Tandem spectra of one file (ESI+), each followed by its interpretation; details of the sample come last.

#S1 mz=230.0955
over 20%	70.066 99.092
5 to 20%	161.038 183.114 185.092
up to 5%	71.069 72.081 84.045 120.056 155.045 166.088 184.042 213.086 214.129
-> Best ion formula, uncertain: C9H16N3O2S+. Confidence 0.81. The spectrum may be mixed. Observed at 8.5 min. Collision energy 30.
Peak formulas, by exact mass: 70.066 C4H8N+; 72.081 C4H10N+; 99.092 C5H11N2+; 161.038 C5H9N2O2S+ loss of C4H7N; 183.114 C9H15N2O2+ loss of HNS; 184.042 C8H10NO2S+ loss of CH6N2

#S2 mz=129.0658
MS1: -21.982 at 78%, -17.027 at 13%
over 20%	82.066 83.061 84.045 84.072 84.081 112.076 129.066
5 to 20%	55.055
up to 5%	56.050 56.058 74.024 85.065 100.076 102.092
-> Ion formula C5H9N2O2+; adduct and structure open. A better scan would help confirm this. Confidence 0.95. Observed at 8.5 min. Collision energy 30.
Peak formulas, by exact mass: 55.055 C4H7+ loss of CH2N2O2; 56.050 C3H6N+ loss of C2H3NO2; 83.061 C4H7N2+ loss of CH2O2; 84.045 C4H6NO+ loss of CH3NO; 129.066 precursor
Candidates for C5H10N2O3 [M+H-H2O]+, with the chance of each: 0.20 Glutamine, NC(=O)CCC(N)C(=O)O; 0.80 none of these

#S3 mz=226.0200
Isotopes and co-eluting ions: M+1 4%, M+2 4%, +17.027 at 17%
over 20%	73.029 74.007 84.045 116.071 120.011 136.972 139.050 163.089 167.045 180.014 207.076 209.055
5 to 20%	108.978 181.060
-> Ion C6H12NO4S2+, likely [M+H]+ of C6H11NO4S2; structure open. Likely class: Carboxylic acids and derivatives. Confidence 0.96. Observed at 8.5 min. Collision energy 30.
Peak formulas, by exact mass: 73.029 C3H5O2+; 74.007 C2H4NS+; 84.045 C4H6NO+; 108.978 C2H5OS2+; 116.071 C5H10NO2+; 120.011 C3H6NO2S+; 136.972 C3H5O2S2+ loss of C3H7NO2; 180.014 C5H10NO2S2+ loss of CH2O2
Candidates for C6H11NO4S2 [M+H]+, with the chance of each: 0.15 2-amino-3-(2-formyloxyethyldisulfanyl)propanoic acid, NC(CSSCCOC=O)C(=O)O; 0.06 2-amino-3-(2-carboxyethyldisulfanyl)propanoic acid, NC(CSSCCC(=O)O)C(=O)O (in silico); 0.05 2-amino-3-(1-carboxyethyldisulfanyl)propanoic acid, CC(SSCC(N)C(=O)O)C(=O)O; 0.74 none of these

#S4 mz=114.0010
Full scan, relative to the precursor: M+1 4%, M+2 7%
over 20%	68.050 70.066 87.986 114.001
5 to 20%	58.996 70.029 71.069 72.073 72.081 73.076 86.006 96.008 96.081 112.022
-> Ion formula C4H4NOS+; adduct and structure open. Possibly formed in the source. Observed at 8.5 min. Collision energy 30.

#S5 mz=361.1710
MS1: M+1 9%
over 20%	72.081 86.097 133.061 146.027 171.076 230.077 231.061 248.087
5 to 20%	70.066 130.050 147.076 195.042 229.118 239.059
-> Best ion formula, uncertain: C14H25N4O7+. Confidence 0.62. Observed at 8.6 min. Collision energy 30.
Peak formulas, by exact mass: 70.066 C4H8N+; 72.081 C4H10N+; 86.097 C5H12N+; 130.050 C5H8NO3+; 133.061 C4H9N2O3+; 147.076 C5H11N2O3+; 171.076 C7H11N2O3+; 229.118 C10H17N2O4+; 230.077 C8H12N3O5+; 231.061 C8H11N2O6+; 248.087 C8H14N3O6+
Candidates for C14H24N4O7 [M+H]+, with the chance of each: 0.18 Ile-Asp-Asn, CCC(C)C(N)C(=O)NC(CC(=O)O)C(=O)NC(CC(N)=O)C(=O)O; 0.09 Leu-Asp-Asn, CC(C)CC(N)C(=O)NC(CC(=O)O)C(=O)NC(CC(N)=O)C(=O)O; 0.05 Leu-Asn-Asp, CC(C)CC(N)C(=O)NC(CC(N)=O)C(=O)NC(CC(=O)O)C(=O)O; 0.68 none of these

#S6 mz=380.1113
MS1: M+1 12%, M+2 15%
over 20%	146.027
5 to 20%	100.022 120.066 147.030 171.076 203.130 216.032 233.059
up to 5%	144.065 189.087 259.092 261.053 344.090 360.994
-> Ion C13H22N3O8S+, likely [M+H]+ of C13H21N3O8S; structure open. Confidence 0.84. Observed at 8.6 min. Collision energy 30.
Peak formulas, by exact mass: 100.022 C4H6NS+; 120.066 C4H10NO3+; 146.027 C5H8NO2S+; 171.076 C7H11N2O3+; 216.032 C8H10NO4S+; 233.059 C8H13N2O4S+

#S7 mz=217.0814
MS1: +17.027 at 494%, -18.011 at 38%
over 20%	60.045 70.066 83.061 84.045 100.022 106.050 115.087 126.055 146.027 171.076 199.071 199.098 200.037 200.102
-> Best ion formula, uncertain: C8H13N2O5+. Likely class: Carboxylic acids and derivatives. Confidence 0.77. Observed at 8.6 min. Collision energy 30.
Peak formulas, by exact mass: 60.045 C2H6NO+; 70.066 C4H8N+; 83.061 C4H7N2+; 84.045 C4H6NO+; 106.050 C3H8NO3+; 115.087 C5H11N2O+; 126.055 C6H8NO2+ loss of C2H5NO3; 171.076 C7H11N2O3+ loss of CH2O2; 199.071 C8H11N2O4+ loss of H2O

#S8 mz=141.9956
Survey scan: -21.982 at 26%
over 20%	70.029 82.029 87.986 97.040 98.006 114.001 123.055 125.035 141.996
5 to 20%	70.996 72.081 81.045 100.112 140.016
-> Best ion formula, uncertain: C5H4NO2S+. Confidence 0.67. Observed at 8.6 min. Collision energy 30.
Peak formulas, by exact mass: 70.029 C3H4NO+ loss of C2OS; 70.996 C3H3S+ loss of C2HNO2; 82.029 C4H4NO+ loss of COS; 87.986 C2H2NOS+ loss of C3H2O; 98.006 C4H4NS+ loss of CO2; 114.001 C4H4NOS+ loss of CO; 141.996 precursor

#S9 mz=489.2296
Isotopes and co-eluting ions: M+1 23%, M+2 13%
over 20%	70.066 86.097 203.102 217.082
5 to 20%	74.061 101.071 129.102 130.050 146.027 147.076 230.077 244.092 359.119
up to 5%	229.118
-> Ion C19H33N6O9+, likely [M+H]+ of C19H32N6O9; structure open. Likely class: Polypeptides. Confidence 0.82. Observed at 8.6 min. Collision energy 30.
Peak formulas, by exact mass: 70.066 C4H8N+; 74.061 C3H8NO+; 86.097 C5H12N+; 101.071 C4H9N2O+; 129.102 C6H13N2O+; 130.050 C5H8NO3+; 147.076 C5H11N2O3+; 203.102 C8H15N2O4+; 217.082 C8H13N2O5+; 229.118 C10H17N2O4+; 230.077 C8H12N3O5+; 244.092 C9H14N3O5+; 359.119 C13H19N4O8+

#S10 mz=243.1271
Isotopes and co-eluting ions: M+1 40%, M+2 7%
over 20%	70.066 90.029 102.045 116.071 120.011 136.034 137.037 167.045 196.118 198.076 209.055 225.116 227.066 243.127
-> Losses from the precursor: H2O to 225.116. Small ions: 70.066 C4H8N+. Possible markers: 70.066 (proline immonium). Observed at 8.7 min. Collision energy 30.

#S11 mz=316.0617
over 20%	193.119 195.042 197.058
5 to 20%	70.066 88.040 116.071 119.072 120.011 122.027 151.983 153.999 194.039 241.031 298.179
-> Small ions: 116.071 C5H10NO2+, 88.040 C3H6NO2+, 70.066 C4H8N+. Observed at 8.7 min. Collision energy 30.

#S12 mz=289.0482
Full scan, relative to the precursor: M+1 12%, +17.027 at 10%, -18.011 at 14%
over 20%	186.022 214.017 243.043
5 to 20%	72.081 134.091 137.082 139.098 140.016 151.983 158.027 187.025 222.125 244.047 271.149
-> Ion C10H13N2O6S+, likely [M+H]+ of C10H12N2O6S; structure open. Likely class: Carboxylic acids and derivatives. Confidence 0.85. Observed at 8.7 min. Collision energy 30.
Peak formulas, by exact mass: 72.081 C4H10N+; 140.016 C6H6NOS+; 158.027 C6H8NO2S+; 186.022 C7H8NO3S+; 214.017 C8H8NO4S+ loss of C2H5NO2; 243.043 C9H11N2O4S+ loss of CH2O2

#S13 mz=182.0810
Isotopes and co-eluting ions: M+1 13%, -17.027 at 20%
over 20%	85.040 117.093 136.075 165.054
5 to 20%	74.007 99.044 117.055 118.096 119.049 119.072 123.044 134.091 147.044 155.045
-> Ion C9H12NO3+, likely [M+H]+ of C9H11NO3; structure open. Confidence 0.90. Observed at 8.7 min. Collision energy 30.
Peak formulas, by exact mass: 99.044 C5H7O2+ loss of C4H5NO; 117.055 C5H9O3+ loss of C4H3N; 119.049 C8H7O+ loss of CH5NO2; 123.044 C7H7O2+ loss of C2H5NO; 136.075 C8H10NO+ loss of CH2O2; 147.044 C9H7O2+ loss of H2O + NH3; 165.054 C9H9O3+ loss of NH3
Candidates for C9H11NO3 [M+H]+, with the chance of each: 0.34 Tyrosine, NC(Cc1ccc(O)cc1)C(=O)O; 0.08 o-Tyrosine, NC(Cc1ccccc1O)C(=O)O; 0.06 3-Hydroxyphenylalanine, NC(Cc1cccc(O)c1)C(=O)O; 0.52 none of these

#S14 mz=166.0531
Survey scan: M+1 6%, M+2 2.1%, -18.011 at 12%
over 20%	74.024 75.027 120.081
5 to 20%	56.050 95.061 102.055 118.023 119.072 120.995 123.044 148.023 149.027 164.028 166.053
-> [M+H]+ of C5H11NO3S; best candidate, uncertain: Methionine sulfoxide, C[S+]([O-])CCC(N)C(=O)O. Likely class: Carboxylic acids and derivatives. A better scan would help confirm this. Confidence 0.57. Observed at 8.7 min. Collision energy 30.
Peak formulas, by exact mass: 56.050 C3H6N+; 74.024 C2H4NO2+ loss of C3H8OS; 102.055 C4H8NO2+ loss of CH4OS; 120.995 C3H5O3S+ loss of C2H7N; 149.027 C5H9O3S+ loss of NH3; 166.053 precursor
Candidates, with the chance of each: 0.57 Methionine sulfoxide, C[S+]([O-])CCC(N)C(=O)O as [M+H]+; 0.10 2-amino-4-[hydroxy(methyl)sulfonio]butanoate, C[S+](O)CCC(N)C(=O)O as [M]+; 0.33 none of these

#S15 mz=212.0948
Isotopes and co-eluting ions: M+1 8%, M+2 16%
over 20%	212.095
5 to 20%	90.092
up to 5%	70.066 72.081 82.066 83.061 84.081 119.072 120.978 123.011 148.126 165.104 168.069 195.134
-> Best ion formula, uncertain: C7H18NO4S+. Confidence 0.58. Observed at 8.7 min. Collision energy 30.
Peak formulas, by exact mass: 70.066 C4H8N+; 72.081 C4H10N+; 82.066 C5H8N+; 84.081 C5H10N+; 90.092 C4H12NO+; 123.011 C3H7O3S+ loss of C4H11NO; 168.069 C5H14NO3S+ loss of C2H4O; 212.095 precursor
Candidates for C7H17NO4S [M+H]+, with the chance of each: 0.30 C[N+](C)(CCO)CCCS(=O)(=O)[O-]; 0.70 none of these

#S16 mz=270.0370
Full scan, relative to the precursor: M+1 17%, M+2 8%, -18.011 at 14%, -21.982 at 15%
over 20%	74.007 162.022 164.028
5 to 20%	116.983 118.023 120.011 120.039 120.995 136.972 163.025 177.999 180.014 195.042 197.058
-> Candidate ion formulas, none certain: C10H12N3O2S2+ 0.17. Observed at 8.7 min. Collision energy 30.

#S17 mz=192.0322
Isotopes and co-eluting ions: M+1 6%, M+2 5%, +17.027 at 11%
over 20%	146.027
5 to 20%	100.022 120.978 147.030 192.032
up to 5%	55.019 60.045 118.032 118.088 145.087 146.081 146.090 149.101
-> Ion C6H10NO4S+, likely [M+H]+ of C6H9NO4S; structure open. The call may need more than this one scan. Confidence 0.70. Observed at 8.7 min. Collision energy 30.
Peak formulas, by exact mass: 100.022 C4H6NS+ loss of C2H4O4; 146.027 C5H8NO2S+ loss of CH2O2; 192.032 precursor
Candidates for C6H9NO4S [M+H]+, with the chance of each: 0.25 thiomorpholine-2,5-dicarboxylic acid, O=C(O)C1CSC(C(=O)O)CN1; 0.17 2-methyl-1,3-thiazolidine-2,4-dicarboxylic acid, CC1(C(=O)O)NC(C(=O)O)CS1; 0.05 thiomorpholine-3,5-dicarboxylic acid, O=C(O)C1CSCC(C(=O)O)N1; 0.03 2-(carboxymethyl)-1,3-thiazolidine-4-carboxylic acid, O=C(O)CC1NC(C(=O)O)CS1; 0.50 none of these

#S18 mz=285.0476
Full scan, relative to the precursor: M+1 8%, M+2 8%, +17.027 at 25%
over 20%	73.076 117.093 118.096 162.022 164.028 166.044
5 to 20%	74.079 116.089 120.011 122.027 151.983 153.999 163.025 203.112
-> Best ion formula, uncertain: C10H13N4O2S2+. Confidence 0.69. Observed at 8.7 min. Collision energy 30.
Peak formulas, by exact mass: 73.076 C3H9N2+; 120.011 C3H6NO2S+; 122.027 C3H8NO2S+; 151.983 C3H6NO2S2+; 153.999 C3H8NO2S2+; 164.028 C7H6N3S+; 166.044 C7H8N3S+

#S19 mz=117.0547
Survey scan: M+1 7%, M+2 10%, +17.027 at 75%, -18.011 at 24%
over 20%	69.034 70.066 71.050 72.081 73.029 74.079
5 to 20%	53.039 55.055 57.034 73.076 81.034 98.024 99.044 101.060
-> Losses from the precursor: H2O to 99.044, 2 H2O to 81.034, CH2O2 to 71.050. Small ions: 101.060 C5H9O2+, 99.044 C5H7O2+, 73.029 C3H5O2+, 71.050 C4H7O+. Observed at 8.7 min. Collision energy 30.

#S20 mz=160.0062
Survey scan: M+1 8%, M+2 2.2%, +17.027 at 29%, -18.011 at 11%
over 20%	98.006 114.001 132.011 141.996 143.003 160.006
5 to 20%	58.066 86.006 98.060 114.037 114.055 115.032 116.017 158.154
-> Ion C5H6NO3S+, likely [M+H]+ of C5H5NO3S; structure open. Confidence 0.81. Observed at 8.8 min. Collision energy 30.
Peak formulas, by exact mass: 86.006 C3H4NS+ loss of C2H2O3; 98.006 C4H4NS+ loss of CH2O3; 114.001 C4H4NOS+ loss of CH2O2; 116.017 C4H6NOS+ loss of CO2; 132.011 C4H6NO2S+ loss of CO; 141.996 C5H4NO2S+ loss of H2O; 143.003 C5H5NO2S+•; 160.006 precursor
Candidates for C5H5NO3S [M+H]+, with the chance of each: 0.18 O=C(O)C1=NC=CS(O)=C1 (in silico); 0.82 none of these

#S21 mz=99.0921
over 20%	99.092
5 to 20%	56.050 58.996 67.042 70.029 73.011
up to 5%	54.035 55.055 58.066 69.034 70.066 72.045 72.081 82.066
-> Best ion formula, uncertain: C5H11N2+. Confidence 0.81. Observed at 8.8 min. Collision energy 30.
Peak formulas, by exact mass: 54.035 C3H4N+ loss of C2H7N; 55.055 C4H7+ loss of CH4N2; 56.050 C3H6N+ loss of C2H5N; 58.066 C3H8N+ loss of C2H3N; 70.066 C4H8N+ loss of CH3N; 72.081 C4H10N+ loss of HCN; 82.066 C5H8N+ loss of NH3; 99.092 precursor

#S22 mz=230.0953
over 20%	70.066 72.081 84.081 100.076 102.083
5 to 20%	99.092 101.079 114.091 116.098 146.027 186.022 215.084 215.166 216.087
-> Small ions: 114.091 C6H12NO+, 100.076 C5H10NO+, 99.092 C5H11N2+, 84.081 C5H10N+, 72.081 C4H10N+, 70.066 C4H8N+. Possible markers: 84.081 (lysine or pipecolate immonium), 70.066 (proline immonium). The spectrum may be mixed. Observed at 8.9 min. Collision energy 30.

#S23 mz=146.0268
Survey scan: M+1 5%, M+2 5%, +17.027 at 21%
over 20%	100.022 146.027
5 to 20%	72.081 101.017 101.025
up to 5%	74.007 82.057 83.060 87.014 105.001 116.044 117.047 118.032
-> Ion C5H8NO2S+, likely [M+H]+ of C5H7NO2S; structure open. Likely class: Carboxylic acids and derivatives. Confidence 0.71. Observed at 8.9 min. Collision energy 30.
Peak formulas, by exact mass: 100.022 C4H6NS+ loss of CH2O2; 146.027 precursor
Candidates, with the chance of each: 0.15 2-methyl-4,5-dihydro-1,3-thiazole-4-carboxylic acid, CC1=NC(C(=O)O)CS1 as [M+H]+; 0.07 N-acetyl-l-cysteine, CC(=O)NC(CS)C(=O)O as [M+H-H2O]+; 0.04 2-(ethynylamino)-3-sulfanylpropanoic acid, C#CNC(CS)C(=O)O as [M+H]+; 0.03 3,4-dihydro-2H-1,4-thiazine-3-carboxylic acid, O=C(O)C1CSC=CN1 as [M+H]+ (in silico); 0.71 none of these

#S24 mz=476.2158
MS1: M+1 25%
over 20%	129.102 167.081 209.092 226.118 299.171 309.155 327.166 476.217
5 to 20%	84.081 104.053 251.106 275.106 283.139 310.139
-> Small ions: 167.081 C8H11N2O2+, 129.102 C6H13N2O+, 84.081 C5H10N+. Possible markers: 84.081 (lysine or pipecolate immonium). Candidate ion formulas, none certain: C25H32F2N3O2S+ 0.43. Observed at 8.9 min. Collision energy 30.

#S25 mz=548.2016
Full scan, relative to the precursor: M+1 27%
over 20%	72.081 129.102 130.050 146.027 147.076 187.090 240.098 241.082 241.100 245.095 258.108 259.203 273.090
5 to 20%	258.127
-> Ion C21H34N5O10S+, likely [M+H]+ of C21H33N5O10S; structure open. A better scan would help confirm this. Confidence 0.72. Observed at 9.0 min. Collision energy 30.
Peak formulas, by exact mass: 72.081 C4H10N+; 129.102 C6H13N2O+; 130.050 C5H8NO3+; 146.027 C5H8NO2S+; 147.076 C5H11N2O3+; 187.090 C8H15N2OS+; 240.098 C10H14N3O4+; 241.082 C10H13N2O5+; 241.100 C11H17N2O2S+; 245.095 C10H17N2O3S+; 258.108 C10H16N3O5+; 258.127 C11H20N3O2S+; 259.203 C16H25N3+•

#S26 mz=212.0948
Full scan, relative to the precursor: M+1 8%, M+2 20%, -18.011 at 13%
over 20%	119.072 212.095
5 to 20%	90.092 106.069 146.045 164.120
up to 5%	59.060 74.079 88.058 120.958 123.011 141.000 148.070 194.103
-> Ion formula C7H18NO4S+; adduct and structure open. A better scan would help confirm this. Observed at 9.0 min. Collision energy 30.

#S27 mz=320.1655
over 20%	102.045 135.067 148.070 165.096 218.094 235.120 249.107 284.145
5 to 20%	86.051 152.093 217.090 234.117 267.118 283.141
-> Losses from the precursor: 2 H2O to 284.145. Small ions: 152.093 C6H10N5+, 135.067 C6H7N4+. Observed at 9.0 min. Collision energy 30.

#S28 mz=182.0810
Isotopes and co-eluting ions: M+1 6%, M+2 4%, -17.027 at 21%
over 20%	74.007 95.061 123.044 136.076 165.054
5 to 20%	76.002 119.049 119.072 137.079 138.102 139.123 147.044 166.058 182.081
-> [M+H]+ of C9H11NO3, probably Tyrosine, NC(Cc1ccc(O)cc1)C(=O)O. Likely class: Carboxylic acids and derivatives. A better scan would help confirm this. Confidence 0.79. Observed at 9.0 min. Collision energy 30.
Peak formulas, by exact mass: 76.002 CH2NO3+; 119.049 C8H7O+ loss of CH5NO2; 123.044 C7H7O2+ loss of C2H5NO; 136.076 C8H10NO+ tyrosine immonium; 147.044 C9H7O2+ loss of H2O + NH3; 165.054 C9H9O3+ loss of NH3; 182.081 precursor
Candidates for C9H11NO3 [M+H]+, with the chance of each: 0.79 Tyrosine, NC(Cc1ccc(O)cc1)C(=O)O; 0.21 none of these

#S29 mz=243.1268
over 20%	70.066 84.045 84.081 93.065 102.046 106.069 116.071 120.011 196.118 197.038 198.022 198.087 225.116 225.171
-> Losses from the precursor: H2O to 225.116. Small ions: 84.081 C5H10N+, 84.045 C4H6NO+. Possible markers: 84.081 (lysine or pipecolate immonium), 84.045 (glutamate or glutamine fragment). Observed at 9.0 min. Collision energy 30.

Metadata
Source: Mus musculus gut microbiota
Mass spectrometer: Thermo Q Exactive Orbitrap
Sample metadata: dose: 4 g/L; method: HILIC positive mode; treatment: 13C-inulin; time: 24 h; material: culture medium of fecal microbiota; chromatography: HILIC; SeQuant ZIC-HILIC (150 x 2.1mm, 5um)
Study: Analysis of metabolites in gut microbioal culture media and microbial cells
